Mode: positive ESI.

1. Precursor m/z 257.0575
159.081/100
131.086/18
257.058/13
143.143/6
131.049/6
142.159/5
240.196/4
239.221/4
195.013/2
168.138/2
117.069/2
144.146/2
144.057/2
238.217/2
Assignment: Ranked ion formulas (unconfirmed): C11H14O5P+ (score 0.34, explains 57%). Losses from the precursor: H3PO4 to 159.081. By mass alone: 131.086 C10H11+. Eluted at 3.0 min.

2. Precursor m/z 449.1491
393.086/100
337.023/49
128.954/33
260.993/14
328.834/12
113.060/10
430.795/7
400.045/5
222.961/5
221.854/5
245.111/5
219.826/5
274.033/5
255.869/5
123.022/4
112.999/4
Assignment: Losses from the precursor: C4H8 to 393.086. By mass alone: 113.060 C6H9O2+. Eluted at 3.9 min.

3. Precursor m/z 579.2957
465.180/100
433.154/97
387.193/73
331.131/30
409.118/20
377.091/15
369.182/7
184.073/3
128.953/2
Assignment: Ranked ion formulas (unconfirmed): C35H39N4O4+ (score 0.13, explains 90%). Eluted at 6.4 min.

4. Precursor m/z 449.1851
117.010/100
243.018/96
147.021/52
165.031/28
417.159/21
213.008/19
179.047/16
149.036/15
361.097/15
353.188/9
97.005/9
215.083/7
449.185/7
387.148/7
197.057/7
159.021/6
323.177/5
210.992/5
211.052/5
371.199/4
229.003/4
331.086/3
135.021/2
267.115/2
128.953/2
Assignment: Best ion formula, uncertain: C20H35O7P2+. (p = 0.58). Eluted at 6.5 min.
Fragment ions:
97.005 CH6O3P+
147.021 C5H8O3P+
149.036 C5H10O3P+
159.021 C6H8O3P+
165.031 C5H10O4P+
179.047 C6H12O4P+
210.992 C5H9O5P2+
211.052 C10H12O3P+
213.008 C5H11O5P2+
215.083 C10H16O3P+
243.018 C6H13O6P2+
323.177 C18H28O3P+
353.188 C19H30O4P+
361.097 C15H23O6P2+
387.148 C18H29O5P2+
417.159 C19H31O6P2+
449.185 C20H35O7P2+ precursor

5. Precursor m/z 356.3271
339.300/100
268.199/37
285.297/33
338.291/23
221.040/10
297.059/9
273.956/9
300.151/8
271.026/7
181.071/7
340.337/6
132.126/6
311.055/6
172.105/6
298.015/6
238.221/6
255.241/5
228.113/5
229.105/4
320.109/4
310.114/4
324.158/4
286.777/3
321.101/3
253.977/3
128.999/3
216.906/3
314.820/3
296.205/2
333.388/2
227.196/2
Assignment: Best ion formula, uncertain: C20H42N3O2+. (p = 0.52). Eluted at 6.9 min.
Fragment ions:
339.300 C20H39N2O2+

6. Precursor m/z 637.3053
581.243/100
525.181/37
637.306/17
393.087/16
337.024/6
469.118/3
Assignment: Ranked ion formulas (unconfirmed): C29H49O15+ (score 0.89, explains 92%). If right, neutral C29H48O15, [M+H]+. Under C29H49O15+: peaks explained: 581.243 C25H41O15+, 525.181 C21H33O15+, 393.087 C11H21O15+, 337.024 C7H13O15+. Losses from the precursor: C4H8 to 581.243. Eluted at 8.3 min.

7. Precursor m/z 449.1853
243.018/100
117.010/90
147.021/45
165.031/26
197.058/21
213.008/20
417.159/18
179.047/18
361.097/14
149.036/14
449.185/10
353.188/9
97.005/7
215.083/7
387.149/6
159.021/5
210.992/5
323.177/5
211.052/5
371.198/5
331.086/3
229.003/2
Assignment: Best ion formula, uncertain: C20H35O7P2+. (p = 0.58). Eluted at 9.5 min.
Fragment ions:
97.005 CH6O3P+
147.021 C5H8O3P+
149.036 C5H10O3P+
159.021 C6H8O3P+
165.031 C5H10O4P+
179.047 C6H12O4P+
210.992 C5H9O5P2+
211.052 C10H12O3P+
213.008 C5H11O5P2+
215.083 C10H16O3P+
243.018 C6H13O6P2+
323.177 C18H28O3P+
353.188 C19H30O4P+
361.097 C15H23O6P2+
387.149 C18H29O5P2+
417.159 C19H31O6P2+
449.185 C20H35O7P2+ precursor

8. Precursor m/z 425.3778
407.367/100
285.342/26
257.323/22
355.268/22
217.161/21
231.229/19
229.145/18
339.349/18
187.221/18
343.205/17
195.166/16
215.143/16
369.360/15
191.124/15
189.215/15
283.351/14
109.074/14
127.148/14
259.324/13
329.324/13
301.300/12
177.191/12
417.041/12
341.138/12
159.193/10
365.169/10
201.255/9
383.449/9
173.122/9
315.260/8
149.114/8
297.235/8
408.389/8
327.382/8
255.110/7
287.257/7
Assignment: Ranked ion formulas (unconfirmed): C30H49O+ (score 0.38, explains 20%). Losses from the precursor: H2O to 407.367. By mass alone: 127.148 C9H19+. Eluted at 9.6 min.

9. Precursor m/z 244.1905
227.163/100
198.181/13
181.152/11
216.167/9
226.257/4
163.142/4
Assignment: The ion is C13H26NO3+. Eluted at 10.3 min.

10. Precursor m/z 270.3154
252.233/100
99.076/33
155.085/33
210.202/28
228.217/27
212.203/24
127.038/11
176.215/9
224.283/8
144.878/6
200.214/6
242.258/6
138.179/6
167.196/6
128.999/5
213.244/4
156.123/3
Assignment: Best ion formula, uncertain: C18H40N+. A better scan would help confirm this. Much of the strong signal is not assigned to this ion. Eluted at 11.5 min.

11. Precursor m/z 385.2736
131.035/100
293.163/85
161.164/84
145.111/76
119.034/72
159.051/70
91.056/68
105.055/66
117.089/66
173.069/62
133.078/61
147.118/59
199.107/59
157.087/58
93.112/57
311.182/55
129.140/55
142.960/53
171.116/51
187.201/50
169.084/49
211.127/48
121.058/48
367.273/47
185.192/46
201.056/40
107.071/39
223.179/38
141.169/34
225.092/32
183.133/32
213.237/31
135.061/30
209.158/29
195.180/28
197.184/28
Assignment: The ion is C25H37O3+. A better scan would help confirm this. Much of the strong signal is not assigned to this ion. Eluted at 13.7 min.

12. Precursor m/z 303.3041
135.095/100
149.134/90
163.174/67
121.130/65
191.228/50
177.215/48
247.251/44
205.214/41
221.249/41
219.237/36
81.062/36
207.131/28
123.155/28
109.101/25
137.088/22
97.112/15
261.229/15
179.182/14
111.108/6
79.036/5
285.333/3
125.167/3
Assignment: The ion is C22H39+. A better scan would help confirm this. Much of the strong signal is not assigned to this ion. Eluted at 13.9 min.

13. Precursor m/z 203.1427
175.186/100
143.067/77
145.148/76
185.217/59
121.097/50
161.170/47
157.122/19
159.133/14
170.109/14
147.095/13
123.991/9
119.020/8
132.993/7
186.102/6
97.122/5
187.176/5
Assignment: Not annotated. Eluted at 14.3 min.

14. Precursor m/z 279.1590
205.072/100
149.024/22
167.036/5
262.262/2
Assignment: Best ion formula, uncertain: C16H23O4+. Much of the strong signal is not assigned to this ion. Eluted at 14.7 min.

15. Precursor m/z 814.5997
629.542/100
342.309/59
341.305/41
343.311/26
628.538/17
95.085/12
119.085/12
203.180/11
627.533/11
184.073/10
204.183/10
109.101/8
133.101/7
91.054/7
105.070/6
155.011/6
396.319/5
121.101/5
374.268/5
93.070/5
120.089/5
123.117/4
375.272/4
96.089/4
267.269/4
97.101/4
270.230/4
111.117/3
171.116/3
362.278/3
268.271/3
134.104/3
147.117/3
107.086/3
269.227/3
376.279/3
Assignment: By mass alone: 133.101 C10H13+, 121.101 C9H13+, 119.085 C9H11+, 109.101 C8H13+, 105.070 C8H9+, 95.085 C7H11+, 91.054 C7H7+. Eluted at 17.4 min.

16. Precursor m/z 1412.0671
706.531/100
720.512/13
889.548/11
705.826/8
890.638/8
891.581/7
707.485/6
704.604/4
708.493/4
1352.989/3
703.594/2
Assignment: Best ion formula, uncertain: C76H153N2O16P2+. Another ion of the same compound would help confirm this. Much of the strong signal is not assigned to this ion. Eluted at 18.1 min.

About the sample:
Species: Homo sapiens
MS platform: LTQ Orbitrap Velos
Treatment: Zika virus infection
Material: cultured cells (lipid extract)
Strain: Huh7 cell line
Method: positive ion mode lipidomics, LC-MS/MS
Time: 48 h post infection
Study: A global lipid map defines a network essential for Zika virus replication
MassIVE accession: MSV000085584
